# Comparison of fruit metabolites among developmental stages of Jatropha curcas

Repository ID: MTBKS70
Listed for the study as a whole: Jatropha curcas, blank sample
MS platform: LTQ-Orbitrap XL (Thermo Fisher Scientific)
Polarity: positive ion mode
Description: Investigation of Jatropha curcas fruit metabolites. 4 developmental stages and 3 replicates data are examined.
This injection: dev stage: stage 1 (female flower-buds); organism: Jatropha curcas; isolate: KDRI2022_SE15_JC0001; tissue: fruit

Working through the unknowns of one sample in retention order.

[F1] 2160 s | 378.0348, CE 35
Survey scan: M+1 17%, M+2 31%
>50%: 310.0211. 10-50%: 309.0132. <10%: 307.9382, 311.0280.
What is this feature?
Likely inorganic or metal-containing ion. This scan alone may not settle the call.

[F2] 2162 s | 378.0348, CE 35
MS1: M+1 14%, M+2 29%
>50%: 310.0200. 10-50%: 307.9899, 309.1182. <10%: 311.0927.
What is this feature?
Likely inorganic or metal-containing ion. This scan alone may not settle the call.

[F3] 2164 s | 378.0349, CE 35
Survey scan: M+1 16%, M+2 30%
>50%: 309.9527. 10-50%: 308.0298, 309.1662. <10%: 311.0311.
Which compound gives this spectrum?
Likely inorganic or metal-containing ion.

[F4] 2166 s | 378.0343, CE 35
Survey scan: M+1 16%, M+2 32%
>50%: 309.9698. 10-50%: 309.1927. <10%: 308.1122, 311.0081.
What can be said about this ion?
Likely inorganic or metal-containing ion. This scan alone may not settle the call.

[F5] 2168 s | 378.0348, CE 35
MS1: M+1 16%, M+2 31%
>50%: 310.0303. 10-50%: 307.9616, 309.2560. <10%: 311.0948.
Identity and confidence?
Likely inorganic or metal-containing ion. This scan alone may not settle the call.

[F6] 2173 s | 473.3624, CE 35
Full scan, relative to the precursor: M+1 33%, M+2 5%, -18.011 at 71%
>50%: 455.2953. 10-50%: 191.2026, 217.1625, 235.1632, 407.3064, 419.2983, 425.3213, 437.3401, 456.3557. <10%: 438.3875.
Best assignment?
Tentative composition C30H49O4+. Some main peaks are unassigned, so the spectrum may be mixed.

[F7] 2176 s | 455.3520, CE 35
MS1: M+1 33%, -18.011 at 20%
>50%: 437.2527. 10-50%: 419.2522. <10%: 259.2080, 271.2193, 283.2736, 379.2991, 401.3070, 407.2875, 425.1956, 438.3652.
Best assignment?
Tentative composition C30H47O3+. Some main peaks are unassigned, so the spectrum may be mixed.

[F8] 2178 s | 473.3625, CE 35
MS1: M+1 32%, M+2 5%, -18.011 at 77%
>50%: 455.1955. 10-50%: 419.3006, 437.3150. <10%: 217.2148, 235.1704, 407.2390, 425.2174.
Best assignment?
Tentative composition C30H49O4+. Some main peaks are unassigned, so the spectrum may be mixed.

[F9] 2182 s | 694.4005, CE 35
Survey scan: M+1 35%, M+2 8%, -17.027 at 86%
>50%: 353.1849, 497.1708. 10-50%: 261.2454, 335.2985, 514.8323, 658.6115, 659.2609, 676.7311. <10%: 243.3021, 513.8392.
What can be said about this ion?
Tentative composition C33H60NO14+. Another ion of the same compound would help confirm this.

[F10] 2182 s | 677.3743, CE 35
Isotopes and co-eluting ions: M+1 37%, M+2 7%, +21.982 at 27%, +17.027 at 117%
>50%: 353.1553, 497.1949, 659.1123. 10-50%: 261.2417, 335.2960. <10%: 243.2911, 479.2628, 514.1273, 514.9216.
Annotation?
Tentative composition C33H57O14+. This scan alone may not settle the call. Some main peaks are unassigned, so the spectrum may be mixed.

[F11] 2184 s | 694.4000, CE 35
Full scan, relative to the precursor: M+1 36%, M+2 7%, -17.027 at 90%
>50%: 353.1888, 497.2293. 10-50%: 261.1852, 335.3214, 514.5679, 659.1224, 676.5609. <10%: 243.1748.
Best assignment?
Tentative composition C33H60NO14+. Another ion of the same compound would help confirm this. Some main peaks are unassigned, so the spectrum may be mixed.

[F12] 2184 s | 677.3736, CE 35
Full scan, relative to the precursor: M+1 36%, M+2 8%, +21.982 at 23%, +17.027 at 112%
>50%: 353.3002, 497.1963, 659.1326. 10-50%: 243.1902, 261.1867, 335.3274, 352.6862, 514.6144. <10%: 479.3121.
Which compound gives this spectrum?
Tentative composition C33H57O14+. This scan alone may not settle the call. Some main peaks are unassigned, so the spectrum may be mixed.

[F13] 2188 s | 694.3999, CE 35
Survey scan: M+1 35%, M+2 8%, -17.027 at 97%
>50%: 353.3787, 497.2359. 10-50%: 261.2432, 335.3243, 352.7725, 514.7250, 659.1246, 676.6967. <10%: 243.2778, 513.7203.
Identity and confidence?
Tentative composition C33H60NO14+. Another ion of the same compound would help confirm this. Some main peaks are unassigned, so the spectrum may be mixed.

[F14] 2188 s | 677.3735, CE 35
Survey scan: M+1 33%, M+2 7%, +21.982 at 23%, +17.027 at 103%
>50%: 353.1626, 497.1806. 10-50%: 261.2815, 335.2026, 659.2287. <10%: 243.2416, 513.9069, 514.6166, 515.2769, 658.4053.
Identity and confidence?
Tentative composition C33H57O14+. This scan alone may not settle the call. Some main peaks are unassigned, so the spectrum may be mixed.

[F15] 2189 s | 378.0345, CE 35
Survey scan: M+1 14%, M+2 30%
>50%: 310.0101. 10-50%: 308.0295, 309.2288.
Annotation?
Likely inorganic or metal-containing ion. This scan alone may not settle the call.

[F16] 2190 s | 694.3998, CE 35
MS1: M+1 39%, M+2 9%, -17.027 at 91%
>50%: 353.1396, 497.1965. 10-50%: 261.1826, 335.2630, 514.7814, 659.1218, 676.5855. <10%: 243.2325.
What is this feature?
Tentative composition C33H60NO14+. Another ion of the same compound would help confirm this. Some main peaks are unassigned, so the spectrum may be mixed.

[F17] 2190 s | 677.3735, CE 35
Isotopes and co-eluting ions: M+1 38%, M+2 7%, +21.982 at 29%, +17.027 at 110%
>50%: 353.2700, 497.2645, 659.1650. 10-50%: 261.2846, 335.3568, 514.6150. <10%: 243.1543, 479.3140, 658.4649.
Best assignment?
Tentative composition C33H57O14+. This scan alone may not settle the call. Some main peaks are unassigned, so the spectrum may be mixed.

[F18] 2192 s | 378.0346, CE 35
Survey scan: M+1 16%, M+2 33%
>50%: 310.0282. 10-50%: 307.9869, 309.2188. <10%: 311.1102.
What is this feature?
Likely inorganic or metal-containing ion. This scan alone may not settle the call.

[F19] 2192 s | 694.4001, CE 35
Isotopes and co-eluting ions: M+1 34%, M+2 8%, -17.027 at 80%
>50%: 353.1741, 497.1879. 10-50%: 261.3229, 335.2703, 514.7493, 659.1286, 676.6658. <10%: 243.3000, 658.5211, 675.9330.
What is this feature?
Tentative composition C33H60NO14+. Another ion of the same compound would help confirm this.
Fragment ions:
335.2703 = C25H35+
353.1741 = C22H25O4+
497.1879 = C20H33O14+

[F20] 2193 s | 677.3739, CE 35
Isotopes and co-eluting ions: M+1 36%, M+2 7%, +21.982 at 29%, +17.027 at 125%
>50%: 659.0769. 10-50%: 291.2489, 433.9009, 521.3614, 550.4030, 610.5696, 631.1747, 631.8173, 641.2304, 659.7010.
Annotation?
Tentative composition C33H57O14+. This scan alone may not settle the call. Some main peaks are unassigned, so the spectrum may be mixed.

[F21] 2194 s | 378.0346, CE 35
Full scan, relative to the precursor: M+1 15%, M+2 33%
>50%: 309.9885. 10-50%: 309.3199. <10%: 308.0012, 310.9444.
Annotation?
Likely inorganic or metal-containing ion. This scan alone may not settle the call.

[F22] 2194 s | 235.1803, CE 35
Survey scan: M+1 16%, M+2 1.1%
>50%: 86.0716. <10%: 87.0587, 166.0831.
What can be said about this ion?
Tentative composition C14H23N2O+.

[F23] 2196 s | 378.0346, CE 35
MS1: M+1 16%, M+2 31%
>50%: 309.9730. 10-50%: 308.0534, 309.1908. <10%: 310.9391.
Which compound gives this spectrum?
Likely inorganic or metal-containing ion. This scan alone may not settle the call.

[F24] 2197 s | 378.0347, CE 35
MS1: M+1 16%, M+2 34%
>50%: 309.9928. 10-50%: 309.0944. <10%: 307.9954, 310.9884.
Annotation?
Likely inorganic or metal-containing ion. This scan alone may not settle the call.

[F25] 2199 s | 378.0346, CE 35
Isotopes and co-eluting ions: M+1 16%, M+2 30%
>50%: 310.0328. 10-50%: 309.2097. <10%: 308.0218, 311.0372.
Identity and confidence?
Likely inorganic or metal-containing ion. This scan alone may not settle the call.

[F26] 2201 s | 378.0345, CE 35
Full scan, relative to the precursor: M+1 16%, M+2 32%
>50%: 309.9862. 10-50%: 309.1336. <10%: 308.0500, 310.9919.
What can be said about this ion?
Likely inorganic or metal-containing ion.

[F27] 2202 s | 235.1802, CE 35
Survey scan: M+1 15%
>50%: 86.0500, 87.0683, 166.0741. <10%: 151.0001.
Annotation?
Tentative composition C14H23N2O+. Some main peaks are unassigned, so the spectrum may be mixed.

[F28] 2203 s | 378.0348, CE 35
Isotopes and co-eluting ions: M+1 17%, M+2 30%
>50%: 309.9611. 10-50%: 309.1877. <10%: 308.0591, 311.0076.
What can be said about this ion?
Likely inorganic or metal-containing ion. This scan alone may not settle the call.

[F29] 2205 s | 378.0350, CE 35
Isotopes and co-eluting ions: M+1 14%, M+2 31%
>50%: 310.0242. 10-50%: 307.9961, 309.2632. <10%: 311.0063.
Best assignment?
Likely inorganic or metal-containing ion. This scan alone may not settle the call.

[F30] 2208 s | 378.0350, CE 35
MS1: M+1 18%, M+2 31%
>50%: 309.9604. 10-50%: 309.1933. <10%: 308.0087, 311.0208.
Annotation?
Likely inorganic or metal-containing ion. This scan alone may not settle the call.
